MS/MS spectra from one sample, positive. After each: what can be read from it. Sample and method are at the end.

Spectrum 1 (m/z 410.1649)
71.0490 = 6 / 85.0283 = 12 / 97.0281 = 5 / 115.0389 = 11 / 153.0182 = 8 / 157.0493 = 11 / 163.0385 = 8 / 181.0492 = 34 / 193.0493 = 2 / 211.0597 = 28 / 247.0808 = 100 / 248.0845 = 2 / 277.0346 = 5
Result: Ion C16H28NO11+, likely [M+NH4]+ of C16H24O11; structure open. Elutes at 2.0 min.

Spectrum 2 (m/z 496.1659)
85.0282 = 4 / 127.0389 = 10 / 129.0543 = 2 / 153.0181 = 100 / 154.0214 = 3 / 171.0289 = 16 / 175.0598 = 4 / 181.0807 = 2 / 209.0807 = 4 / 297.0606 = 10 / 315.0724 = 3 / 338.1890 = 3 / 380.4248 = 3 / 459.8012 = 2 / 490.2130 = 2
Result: Ion C19H30NO14+, likely [M+NH4]+ of C19H26O14; structure open. Elutes at 1.9 min.

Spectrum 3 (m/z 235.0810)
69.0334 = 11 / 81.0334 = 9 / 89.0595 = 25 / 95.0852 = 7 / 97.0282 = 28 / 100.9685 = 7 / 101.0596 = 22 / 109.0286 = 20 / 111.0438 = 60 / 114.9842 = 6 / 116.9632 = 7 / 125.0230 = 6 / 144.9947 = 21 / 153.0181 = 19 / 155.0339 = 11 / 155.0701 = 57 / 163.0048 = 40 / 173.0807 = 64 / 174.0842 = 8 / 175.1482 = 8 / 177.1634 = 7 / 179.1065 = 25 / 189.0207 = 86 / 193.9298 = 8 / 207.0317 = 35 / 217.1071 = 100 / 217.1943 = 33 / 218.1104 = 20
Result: Ion C9H15O7+, likely [M+H]+ of C9H14O7; structure open. Elutes at 2.3 min.

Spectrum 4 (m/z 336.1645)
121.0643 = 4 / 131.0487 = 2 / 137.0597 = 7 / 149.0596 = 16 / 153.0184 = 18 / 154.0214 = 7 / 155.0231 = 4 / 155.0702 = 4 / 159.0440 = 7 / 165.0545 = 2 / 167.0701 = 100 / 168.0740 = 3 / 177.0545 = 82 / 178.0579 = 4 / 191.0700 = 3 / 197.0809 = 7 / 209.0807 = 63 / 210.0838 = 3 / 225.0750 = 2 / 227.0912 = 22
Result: Best ion formula, uncertain: C14H26NO8+. Another ion of the same compound would help confirm this. Elutes at 1.9 min.

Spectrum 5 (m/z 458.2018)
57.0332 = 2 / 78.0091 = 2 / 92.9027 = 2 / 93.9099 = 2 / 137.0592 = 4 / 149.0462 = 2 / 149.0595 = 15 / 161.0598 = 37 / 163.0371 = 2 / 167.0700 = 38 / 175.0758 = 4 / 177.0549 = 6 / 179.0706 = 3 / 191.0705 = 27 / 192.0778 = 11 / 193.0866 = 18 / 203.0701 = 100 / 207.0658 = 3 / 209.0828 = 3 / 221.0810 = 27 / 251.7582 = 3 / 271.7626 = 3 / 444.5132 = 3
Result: Candidate ion formulas, none certain: C21H32NO10+ (88% of fragment height). If right, neutral C21H28O10, [M+NH4]+. If C21H32NO10+: peaks explained: 221.0810 C12H13O4+, 203.0701 C12H11O3+, 193.0866 C11H13O3+, 191.0705 C11H11O3+, 167.0700 C9H11O3+, 161.0598 C10H9O2+. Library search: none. Elutes at 2.6 min.

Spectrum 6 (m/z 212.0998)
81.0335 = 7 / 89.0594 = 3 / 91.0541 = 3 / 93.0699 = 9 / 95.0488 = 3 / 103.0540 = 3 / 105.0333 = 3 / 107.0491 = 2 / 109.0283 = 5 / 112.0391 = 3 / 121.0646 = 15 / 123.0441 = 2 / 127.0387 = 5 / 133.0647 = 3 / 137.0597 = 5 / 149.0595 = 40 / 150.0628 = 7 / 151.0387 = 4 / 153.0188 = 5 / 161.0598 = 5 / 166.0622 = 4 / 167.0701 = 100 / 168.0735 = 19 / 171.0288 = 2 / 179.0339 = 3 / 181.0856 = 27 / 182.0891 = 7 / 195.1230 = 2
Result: The ion is C11H15O4+. The selected precursor is its M+1 isotope peak. Elutes at 2.6 min.

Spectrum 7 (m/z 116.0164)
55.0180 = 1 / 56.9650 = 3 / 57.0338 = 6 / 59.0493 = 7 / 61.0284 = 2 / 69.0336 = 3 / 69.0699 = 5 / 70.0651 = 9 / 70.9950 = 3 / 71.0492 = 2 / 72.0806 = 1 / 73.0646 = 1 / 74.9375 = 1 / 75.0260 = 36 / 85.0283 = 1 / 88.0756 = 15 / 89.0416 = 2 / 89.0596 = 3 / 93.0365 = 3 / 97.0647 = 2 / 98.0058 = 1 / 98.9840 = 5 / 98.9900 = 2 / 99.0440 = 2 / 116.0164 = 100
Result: Fragment formulas: 98.9900 C4H3OS+, 70.9950 C3H3S+, 69.0336 C4H5O+, 57.0338 C3H5O+. Best ion formula, uncertain: C4H6NOS+. Elutes at 1.9 min.

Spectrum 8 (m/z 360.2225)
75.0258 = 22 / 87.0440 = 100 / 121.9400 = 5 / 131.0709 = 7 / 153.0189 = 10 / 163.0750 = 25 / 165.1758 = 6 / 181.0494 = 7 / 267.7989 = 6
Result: Small ions: 131.0709 C6H11O3+, 87.0440 C4H7O2+. Formula: undetermined. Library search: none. Elutes at 2.6 min.

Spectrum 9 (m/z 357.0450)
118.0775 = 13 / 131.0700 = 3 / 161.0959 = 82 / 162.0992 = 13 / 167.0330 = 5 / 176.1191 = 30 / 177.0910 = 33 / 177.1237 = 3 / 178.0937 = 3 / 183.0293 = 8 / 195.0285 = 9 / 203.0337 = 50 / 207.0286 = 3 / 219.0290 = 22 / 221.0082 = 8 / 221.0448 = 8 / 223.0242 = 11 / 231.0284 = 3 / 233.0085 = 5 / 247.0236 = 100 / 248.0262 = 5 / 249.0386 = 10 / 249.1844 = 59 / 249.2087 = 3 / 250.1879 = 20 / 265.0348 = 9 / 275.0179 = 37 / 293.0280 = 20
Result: Neutral losses: CH2O2 + H2O to 293.0280. [M+H]+ of C14H12O11; probably Chebulic acid, O=C(O)CC(C(=O)O)C1c2c(cc(O)c(O)c2O)C(=O)OC1C(=O)O or a near isomer. Elutes at 2.5 min.
Chance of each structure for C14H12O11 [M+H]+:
Chebulic acid, O=C(O)CC(C(=O)O)C1c2c(cc(O)c(O)c2O)C(=O)OC1C(=O)O (0.18)
O=COC1OC(=O)c2cc(O)c(O)c(O)c2C1C(CC(=O)O)C(=O)O (0.08)
O=COC(CC(=O)O)C1c2c(cc(O)c(O)c2O)C(=O)OC1C(=O)O (0.08)
something else (0.66)

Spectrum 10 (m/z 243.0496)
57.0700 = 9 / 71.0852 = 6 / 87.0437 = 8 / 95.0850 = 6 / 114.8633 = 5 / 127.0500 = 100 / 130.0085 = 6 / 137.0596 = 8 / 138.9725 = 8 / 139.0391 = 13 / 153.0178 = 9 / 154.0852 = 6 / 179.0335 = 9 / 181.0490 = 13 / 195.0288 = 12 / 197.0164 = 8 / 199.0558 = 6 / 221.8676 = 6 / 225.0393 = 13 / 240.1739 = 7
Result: Neutral losses: H2O to 225.0393. Small ions: 139.0391 C7H7O3+, 127.0500 C5H7N2O2+, 87.0437 C4H7O2+, 57.0700 C4H9+. Formula: undetermined. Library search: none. Elutes at 2.1 min.

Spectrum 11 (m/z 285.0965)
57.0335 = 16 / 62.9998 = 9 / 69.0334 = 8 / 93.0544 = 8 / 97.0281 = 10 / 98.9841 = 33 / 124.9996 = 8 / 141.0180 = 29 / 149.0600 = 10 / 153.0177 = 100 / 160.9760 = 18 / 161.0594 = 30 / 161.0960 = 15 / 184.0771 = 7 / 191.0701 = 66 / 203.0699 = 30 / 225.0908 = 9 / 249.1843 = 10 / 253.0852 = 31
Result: Fragment formulas: 203.0699 C12H11O3+, 191.0701 C11H11O3+, 161.0594 C10H9O2+, 153.0177 C7H5O4+, 141.0180 C6H5O4+, 57.0335 C3H5O+. Best ion formula, uncertain: C13H17O7+. Elutes at 2.0 min.
Chance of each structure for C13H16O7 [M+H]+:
CCOC(=O)C=C1C(=O)OC2C1OC1OC(C)(C)OC12 (0.14)
something else (0.86)

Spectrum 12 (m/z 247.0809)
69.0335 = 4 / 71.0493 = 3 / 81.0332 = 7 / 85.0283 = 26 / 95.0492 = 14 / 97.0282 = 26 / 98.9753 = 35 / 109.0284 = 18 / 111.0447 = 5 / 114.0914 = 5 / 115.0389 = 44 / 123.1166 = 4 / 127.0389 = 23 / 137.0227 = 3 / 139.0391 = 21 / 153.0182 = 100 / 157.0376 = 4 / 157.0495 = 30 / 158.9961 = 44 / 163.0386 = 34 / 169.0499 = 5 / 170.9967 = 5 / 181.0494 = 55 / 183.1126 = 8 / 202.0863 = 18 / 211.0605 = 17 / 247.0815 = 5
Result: Neutral losses: 2 H2O to 211.0605, C5H8O4 to 115.0389, C6H10O5 to 85.0283. Best ion formula, uncertain: C10H15O7+. Elutes at 2.0 min.

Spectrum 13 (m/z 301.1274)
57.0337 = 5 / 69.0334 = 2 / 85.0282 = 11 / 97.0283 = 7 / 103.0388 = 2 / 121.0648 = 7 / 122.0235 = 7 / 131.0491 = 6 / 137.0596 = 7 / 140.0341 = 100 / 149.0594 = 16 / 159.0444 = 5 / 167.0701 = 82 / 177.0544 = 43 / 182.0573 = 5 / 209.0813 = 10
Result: The ion is C14H21O7+. Another ion of the same compound would help confirm this. Some main peaks are unassigned, so the spectrum may be mixed. Elutes at 1.9 min.

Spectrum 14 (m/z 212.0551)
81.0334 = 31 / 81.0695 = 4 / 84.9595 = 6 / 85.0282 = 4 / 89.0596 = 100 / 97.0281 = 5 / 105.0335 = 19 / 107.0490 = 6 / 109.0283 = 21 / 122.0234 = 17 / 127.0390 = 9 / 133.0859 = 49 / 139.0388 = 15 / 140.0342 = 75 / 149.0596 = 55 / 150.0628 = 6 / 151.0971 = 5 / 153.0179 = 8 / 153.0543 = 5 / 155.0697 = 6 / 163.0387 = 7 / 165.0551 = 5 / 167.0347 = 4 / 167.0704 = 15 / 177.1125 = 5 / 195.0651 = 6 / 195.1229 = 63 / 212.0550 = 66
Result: Best ion formula, uncertain: C9H10NO5+. Elutes at 2.0 min.

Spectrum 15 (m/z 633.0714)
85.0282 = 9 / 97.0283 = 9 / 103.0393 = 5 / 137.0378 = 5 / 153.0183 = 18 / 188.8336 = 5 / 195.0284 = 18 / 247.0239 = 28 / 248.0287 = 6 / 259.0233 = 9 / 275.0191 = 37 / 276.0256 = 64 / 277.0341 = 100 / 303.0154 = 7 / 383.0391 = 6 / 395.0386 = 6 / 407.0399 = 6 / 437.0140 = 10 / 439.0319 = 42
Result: Ion C27H21O18+, likely [M+H]+ of C27H20O18; structure open. Likely class: Tannins. Elutes at 1.8 min.
Chance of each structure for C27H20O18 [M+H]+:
O=C1Oc2c(c(O)cc3c2-c2c(cc(O)c(O)c2O)C(=O)OC2C(COC3=O)OC(O)C(O)C2O)Oc2c1cc(O)c(O)c2O (0.07)
O=C1OC(CO)C(O)C2OC(=O)c3c(c(O)c(O)c(O)c3-c3c(O)c(O)c(O)c4c3C(=O)OC2C4O)-c2cc1c(O)c(O)c2O (0.05)
Castalin, O=C1OC(CO)C(O)C2OC(=O)c3c(c(O)c(O)c(O)c3-c3c(O)c(O)c(O)c4c3C(=O)OC2C4O)-c2c1cc(O)c(O)c2O (0.04)
something else (0.84)

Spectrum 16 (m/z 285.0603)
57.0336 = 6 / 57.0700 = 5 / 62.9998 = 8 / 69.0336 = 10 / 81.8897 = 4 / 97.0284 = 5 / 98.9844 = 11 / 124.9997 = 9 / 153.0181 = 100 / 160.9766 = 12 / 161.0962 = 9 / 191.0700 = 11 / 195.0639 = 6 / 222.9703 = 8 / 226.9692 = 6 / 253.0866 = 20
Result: Neutral losses: C5H8O4 to 153.0181. Best ion formula, uncertain: C12H13O8+. Another ion of the same compound would help confirm this. Elutes at 2.2 min.

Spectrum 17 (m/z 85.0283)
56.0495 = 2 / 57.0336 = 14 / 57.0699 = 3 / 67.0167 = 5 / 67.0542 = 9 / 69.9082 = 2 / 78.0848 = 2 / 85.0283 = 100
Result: Neutral losses: H2O to 67.0167, CO to 57.0336. Ion C4H5O2+, likely [M+H]+ of C4H4O2; structure open. Elutes at 2.5 min.

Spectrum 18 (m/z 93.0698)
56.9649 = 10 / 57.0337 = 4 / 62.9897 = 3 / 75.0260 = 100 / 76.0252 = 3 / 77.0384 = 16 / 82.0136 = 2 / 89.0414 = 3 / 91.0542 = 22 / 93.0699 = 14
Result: The ion is C7H9+. Some main peaks are unassigned, so the spectrum may be mixed. Elutes at 2.7 min.

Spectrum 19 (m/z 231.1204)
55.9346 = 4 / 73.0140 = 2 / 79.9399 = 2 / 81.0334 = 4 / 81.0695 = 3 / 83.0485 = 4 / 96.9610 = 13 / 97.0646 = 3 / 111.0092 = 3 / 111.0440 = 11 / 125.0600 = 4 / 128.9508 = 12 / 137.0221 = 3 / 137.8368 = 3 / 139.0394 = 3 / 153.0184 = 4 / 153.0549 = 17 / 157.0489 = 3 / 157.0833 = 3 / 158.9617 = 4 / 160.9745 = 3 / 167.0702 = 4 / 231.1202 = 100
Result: The ion is C9H20NaO5+. Another ion of the same compound would help confirm this. Elutes at 2.6 min.

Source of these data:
The study covers: Aspergillaceae sp., Meruliaceae sp.
Mass spectrometer: Q Exactive Plus
Preparation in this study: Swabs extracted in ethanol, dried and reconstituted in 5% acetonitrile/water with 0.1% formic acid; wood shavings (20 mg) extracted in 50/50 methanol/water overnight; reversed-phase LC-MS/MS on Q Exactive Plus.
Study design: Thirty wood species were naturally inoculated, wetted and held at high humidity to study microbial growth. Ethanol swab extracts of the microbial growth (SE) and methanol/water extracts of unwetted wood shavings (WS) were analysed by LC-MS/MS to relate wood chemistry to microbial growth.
Material: unwetted wood shavings
Extract: 50/50 methanol/water
Data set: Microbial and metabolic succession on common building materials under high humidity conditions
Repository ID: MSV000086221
